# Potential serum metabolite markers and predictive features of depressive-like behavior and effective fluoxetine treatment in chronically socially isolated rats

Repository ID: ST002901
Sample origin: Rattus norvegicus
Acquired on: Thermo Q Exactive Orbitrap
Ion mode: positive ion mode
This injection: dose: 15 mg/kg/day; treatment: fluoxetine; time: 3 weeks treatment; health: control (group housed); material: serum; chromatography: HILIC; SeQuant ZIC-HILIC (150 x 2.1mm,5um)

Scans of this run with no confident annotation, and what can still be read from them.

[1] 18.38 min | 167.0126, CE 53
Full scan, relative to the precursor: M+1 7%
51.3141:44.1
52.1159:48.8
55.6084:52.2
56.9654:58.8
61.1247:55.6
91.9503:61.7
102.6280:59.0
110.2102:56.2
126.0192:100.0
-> Likely inorganic or metal-containing ion. A better scan would help confirm this. (p = 0.78)

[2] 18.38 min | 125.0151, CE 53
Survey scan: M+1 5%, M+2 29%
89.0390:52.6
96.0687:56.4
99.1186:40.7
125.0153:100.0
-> Best ion formula, uncertain: C7H6Cl+. A better scan would help confirm this.

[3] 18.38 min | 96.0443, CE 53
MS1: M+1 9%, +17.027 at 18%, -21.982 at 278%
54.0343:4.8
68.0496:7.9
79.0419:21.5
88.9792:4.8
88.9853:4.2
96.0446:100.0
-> C5H6NO+; most likely C5H5NO as [M+H]+. No structure assigned. (p = 0.76).
Ranked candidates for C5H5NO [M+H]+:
  24% Pyridine-N-oxide, [O-][n+]1ccccc1
  11% 1-azabicyclo[3.1.0]hex-3-en-2-one, O=C1C=CC2CN12
  4% 2-azabicyclo[2.2.0]hex-5-en-3-one, O=C1NC2C=CC12
  61% none of these
Assigned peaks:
  54.0343 = C3H4N+
  68.0496 = C4H6N+
  79.0419 = C5H5N+•
  96.0446 = C5H6NO+ precursor

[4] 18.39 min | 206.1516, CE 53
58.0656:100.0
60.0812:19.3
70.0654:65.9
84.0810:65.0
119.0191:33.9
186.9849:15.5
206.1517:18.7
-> Not annotated.

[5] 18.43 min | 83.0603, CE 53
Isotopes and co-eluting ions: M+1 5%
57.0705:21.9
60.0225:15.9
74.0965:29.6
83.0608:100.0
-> Best ion formula, uncertain: C4H7N2+.

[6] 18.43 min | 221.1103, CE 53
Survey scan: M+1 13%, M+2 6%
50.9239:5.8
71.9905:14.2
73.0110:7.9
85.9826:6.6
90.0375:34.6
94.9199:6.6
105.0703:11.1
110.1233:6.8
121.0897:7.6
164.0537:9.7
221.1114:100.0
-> [M+H]+ of C12H16N2S; probably Xylazine, Cc1cccc(C)c1NC1=NCCCS1 or a near isomer. Class: Benzene and substituted derivatives. (p = 0.90).
Ranked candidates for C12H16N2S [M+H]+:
  43% Xylazine, Cc1cccc(C)c1NC1=NCCCS1
  57% none of these
Assigned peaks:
  71.9905 = C2H2NS+
  73.0110 = C3H5S+
  90.0375 = C3H8NS+
  105.0703 = C8H9+
  121.0897 = C8H11N+•
  164.0537 = C9H10NS+
  221.1114 = C12H17N2S+ precursor

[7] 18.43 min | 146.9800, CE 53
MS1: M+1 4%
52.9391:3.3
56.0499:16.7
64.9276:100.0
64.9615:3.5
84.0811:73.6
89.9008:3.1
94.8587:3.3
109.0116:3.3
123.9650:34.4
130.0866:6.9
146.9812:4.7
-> Likely inorganic or metal-containing ion. (p = 0.80)

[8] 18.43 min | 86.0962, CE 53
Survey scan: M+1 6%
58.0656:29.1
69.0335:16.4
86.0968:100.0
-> Composition C5H12N+; not identified further. A better scan would help confirm this. (p = 0.98).
Assigned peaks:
  58.0656 = C3H8N+
  86.0968 = C5H12N+ precursor

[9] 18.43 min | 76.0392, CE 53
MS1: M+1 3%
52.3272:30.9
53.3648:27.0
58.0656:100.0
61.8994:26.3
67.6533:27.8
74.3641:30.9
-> Best ion formula, uncertain: C2H6NO2+. A better scan would help confirm this. Much of the strong signal is not assigned to this ion.

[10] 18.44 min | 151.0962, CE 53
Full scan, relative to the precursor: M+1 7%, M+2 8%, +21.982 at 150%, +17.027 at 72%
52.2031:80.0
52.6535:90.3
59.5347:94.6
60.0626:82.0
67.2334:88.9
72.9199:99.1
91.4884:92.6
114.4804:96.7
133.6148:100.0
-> Best ion formula, uncertain: C6H15O4+. A better scan would help confirm this. Much of the strong signal is not assigned to this ion.

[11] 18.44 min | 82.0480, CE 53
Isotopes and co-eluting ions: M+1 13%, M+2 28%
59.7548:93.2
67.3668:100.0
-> Composition C4H5N2+; not identified further. What was isolated is the M+1 isotope of that ion.

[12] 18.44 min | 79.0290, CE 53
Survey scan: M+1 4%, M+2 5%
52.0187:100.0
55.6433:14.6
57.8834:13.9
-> Composition C4H3N2+; not identified further. A better scan would help confirm this. (p = 0.97).
Ranked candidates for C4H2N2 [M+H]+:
  30% fumaronitrile, N#CC=CC#N
  70% none of these
Assigned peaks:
  52.0187 = C3H2N+

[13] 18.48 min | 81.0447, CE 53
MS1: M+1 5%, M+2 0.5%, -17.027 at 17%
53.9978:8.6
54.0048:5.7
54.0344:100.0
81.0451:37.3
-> C4H5N2+; most likely C4H4N2 as [M+H]+. No structure assigned. (p = 0.86).
Ranked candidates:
  11% Pyrimidine, c1cncnc1 as [M+H]+
  8% Pyridazine, c1ccnnc1 as [M+H]+
  5% Pyrazine, c1cnccn1 as [M+H]+
  5% 1H-imidazol-5-ylmethanol, OCc1cnc[nH]1 as [M+H-H2O]+
  71% none of these
Assigned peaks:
  54.0344 = C3H4N+
  81.0451 = C4H5N2+ precursor

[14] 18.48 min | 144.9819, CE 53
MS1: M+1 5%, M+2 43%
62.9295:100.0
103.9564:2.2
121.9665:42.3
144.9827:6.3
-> Likely inorganic or metal-containing ion. (p = 0.80)

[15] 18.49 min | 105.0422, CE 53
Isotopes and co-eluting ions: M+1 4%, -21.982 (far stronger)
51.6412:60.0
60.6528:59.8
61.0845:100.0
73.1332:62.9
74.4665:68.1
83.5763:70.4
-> Best ion formula, uncertain: C4H6N2Na+. This ion alone may not settle the call. Much of the strong signal is not assigned to this ion.
